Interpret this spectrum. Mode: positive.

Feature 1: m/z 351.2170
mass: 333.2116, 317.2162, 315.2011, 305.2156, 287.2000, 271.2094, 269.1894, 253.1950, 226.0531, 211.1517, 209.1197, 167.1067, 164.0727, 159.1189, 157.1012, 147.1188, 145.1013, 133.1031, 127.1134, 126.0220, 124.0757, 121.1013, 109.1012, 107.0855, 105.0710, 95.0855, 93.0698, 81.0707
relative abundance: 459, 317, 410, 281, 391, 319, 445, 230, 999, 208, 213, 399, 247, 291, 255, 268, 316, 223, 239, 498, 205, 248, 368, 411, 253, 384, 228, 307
The ion is C20H31O5+. Observed at 198 s.

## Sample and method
Source: Mus musculus
Instrument: Q-Exactive
Study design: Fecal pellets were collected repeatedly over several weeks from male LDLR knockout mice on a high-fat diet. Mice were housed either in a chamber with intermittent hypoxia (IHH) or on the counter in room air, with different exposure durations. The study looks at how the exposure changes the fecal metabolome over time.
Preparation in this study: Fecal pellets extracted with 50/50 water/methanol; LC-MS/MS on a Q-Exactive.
Medium: high-fat diet
Time: collection 3
Dose: 4 weeks
Setting: On counter
Extract: 50/50 water/methanol
Latitude and longitude as deposited: 32.84 N, 117.26 W
Cage: 12
Treatment: room air control
Genotype: LDLR knockout
Material: feces
Project: Mouse Fecal Metabolites
